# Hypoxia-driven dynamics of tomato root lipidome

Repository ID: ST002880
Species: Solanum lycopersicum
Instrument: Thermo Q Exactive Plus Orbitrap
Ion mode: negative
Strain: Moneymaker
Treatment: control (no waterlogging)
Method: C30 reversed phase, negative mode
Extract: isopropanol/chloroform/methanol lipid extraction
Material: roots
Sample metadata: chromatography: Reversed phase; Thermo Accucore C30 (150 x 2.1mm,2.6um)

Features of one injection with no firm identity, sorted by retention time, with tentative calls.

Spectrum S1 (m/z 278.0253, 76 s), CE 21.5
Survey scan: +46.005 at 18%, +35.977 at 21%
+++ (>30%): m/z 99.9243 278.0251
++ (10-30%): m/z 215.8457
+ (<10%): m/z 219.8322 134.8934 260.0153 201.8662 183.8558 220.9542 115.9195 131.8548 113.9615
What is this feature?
Likely inorganic or metal-containing ion. Confidence 0.80.

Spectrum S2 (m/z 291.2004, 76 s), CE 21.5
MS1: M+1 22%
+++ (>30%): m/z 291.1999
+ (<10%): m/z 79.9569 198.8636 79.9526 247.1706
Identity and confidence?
Ion formula C15H31O3S-; adduct and structure open. A better scan would help confirm this.

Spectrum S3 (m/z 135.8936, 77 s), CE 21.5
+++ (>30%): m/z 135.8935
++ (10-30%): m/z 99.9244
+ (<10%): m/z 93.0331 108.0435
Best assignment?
Likely inorganic or metal-containing ion. A better scan would help confirm this. Confidence 0.78.

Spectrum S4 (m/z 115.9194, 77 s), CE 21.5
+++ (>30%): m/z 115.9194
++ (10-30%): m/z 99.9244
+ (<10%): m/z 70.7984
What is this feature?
Likely inorganic or metal-containing ion. A better scan would help confirm this. Confidence 0.78.

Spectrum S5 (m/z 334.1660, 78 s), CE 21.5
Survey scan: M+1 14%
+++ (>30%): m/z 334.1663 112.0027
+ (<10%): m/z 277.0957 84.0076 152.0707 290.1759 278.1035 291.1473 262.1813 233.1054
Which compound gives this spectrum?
Best ion formula, uncertain: C18H24NO5-.

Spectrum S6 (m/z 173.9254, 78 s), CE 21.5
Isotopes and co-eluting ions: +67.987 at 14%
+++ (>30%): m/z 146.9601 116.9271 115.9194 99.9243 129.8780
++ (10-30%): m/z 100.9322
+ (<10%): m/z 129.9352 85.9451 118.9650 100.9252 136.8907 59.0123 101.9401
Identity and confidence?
Likely inorganic or metal-containing ion. Confidence 0.80.

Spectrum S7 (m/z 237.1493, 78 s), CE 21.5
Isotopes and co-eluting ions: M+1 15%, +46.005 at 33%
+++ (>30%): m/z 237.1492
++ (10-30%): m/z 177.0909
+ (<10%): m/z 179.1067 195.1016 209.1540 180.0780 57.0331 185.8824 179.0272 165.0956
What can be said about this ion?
Ion formula C14H21O3-; adduct and structure open. A better scan would help confirm this.

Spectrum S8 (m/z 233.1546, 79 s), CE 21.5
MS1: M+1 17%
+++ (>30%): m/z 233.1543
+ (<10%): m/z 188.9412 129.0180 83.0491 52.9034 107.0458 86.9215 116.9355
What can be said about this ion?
Best ion formula, uncertain: C15H21O2-. This ion alone may not settle the call.

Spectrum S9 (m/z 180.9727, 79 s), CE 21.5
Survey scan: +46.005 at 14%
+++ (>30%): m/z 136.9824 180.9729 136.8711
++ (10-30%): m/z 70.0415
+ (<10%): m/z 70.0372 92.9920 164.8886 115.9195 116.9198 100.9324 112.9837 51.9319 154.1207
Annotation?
Likely inorganic or metal-containing ion. Confidence 0.80.

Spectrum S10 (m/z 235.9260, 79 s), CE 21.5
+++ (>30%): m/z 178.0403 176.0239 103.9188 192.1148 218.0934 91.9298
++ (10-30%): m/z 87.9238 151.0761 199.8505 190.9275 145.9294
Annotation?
Likely inorganic or metal-containing ion. A better scan would help confirm this. Confidence 0.78. The spectrum may be mixed.

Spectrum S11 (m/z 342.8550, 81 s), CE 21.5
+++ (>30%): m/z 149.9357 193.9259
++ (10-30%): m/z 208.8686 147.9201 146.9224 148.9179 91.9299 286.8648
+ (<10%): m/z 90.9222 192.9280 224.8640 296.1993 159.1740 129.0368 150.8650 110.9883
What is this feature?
Likely inorganic or metal-containing ion. Confidence 0.80.

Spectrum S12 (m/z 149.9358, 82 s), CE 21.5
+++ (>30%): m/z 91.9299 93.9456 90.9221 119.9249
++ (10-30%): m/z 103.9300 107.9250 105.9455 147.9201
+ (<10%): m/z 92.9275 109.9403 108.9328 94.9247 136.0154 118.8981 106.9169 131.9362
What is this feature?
Likely inorganic or metal-containing ion. Confidence 0.80.

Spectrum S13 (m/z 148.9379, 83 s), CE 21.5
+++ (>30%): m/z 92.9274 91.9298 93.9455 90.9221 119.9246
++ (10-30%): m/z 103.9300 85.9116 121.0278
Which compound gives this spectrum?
Likely inorganic or metal-containing ion. Confidence 0.80. The spectrum may be mixed.

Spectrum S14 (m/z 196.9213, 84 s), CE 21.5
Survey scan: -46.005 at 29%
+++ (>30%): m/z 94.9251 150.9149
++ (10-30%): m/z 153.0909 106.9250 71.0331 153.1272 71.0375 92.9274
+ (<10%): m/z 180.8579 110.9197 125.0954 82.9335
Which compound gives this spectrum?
Likely inorganic or metal-containing ion. Confidence 0.80.

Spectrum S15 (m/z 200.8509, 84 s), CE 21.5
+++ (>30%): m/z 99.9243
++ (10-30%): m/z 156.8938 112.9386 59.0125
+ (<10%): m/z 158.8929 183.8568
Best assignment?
Likely inorganic or metal-containing ion. A better scan would help confirm this. Confidence 0.78. The spectrum may be mixed.

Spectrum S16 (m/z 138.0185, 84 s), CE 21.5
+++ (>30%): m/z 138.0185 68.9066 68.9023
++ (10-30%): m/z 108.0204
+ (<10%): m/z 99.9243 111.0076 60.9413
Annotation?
Likely inorganic or metal-containing ion. Confidence 0.80.

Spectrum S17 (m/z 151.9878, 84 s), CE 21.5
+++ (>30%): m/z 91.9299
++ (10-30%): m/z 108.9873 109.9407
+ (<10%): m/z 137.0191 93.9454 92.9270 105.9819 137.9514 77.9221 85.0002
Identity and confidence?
Likely inorganic or metal-containing ion. Confidence 0.80.

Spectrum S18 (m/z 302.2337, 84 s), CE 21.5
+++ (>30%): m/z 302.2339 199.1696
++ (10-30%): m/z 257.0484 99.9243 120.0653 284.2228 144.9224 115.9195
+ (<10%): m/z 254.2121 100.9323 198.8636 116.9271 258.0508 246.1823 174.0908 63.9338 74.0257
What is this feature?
Ion C16H32NO4-, likely [M-H]- of C16H33NO4; structure open. The spectrum may be mixed.

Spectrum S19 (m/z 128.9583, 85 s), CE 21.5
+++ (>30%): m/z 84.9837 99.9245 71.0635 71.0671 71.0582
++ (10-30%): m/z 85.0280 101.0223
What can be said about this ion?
Likely inorganic or metal-containing ion. A better scan would help confirm this. Confidence 0.78. The spectrum may be mixed.
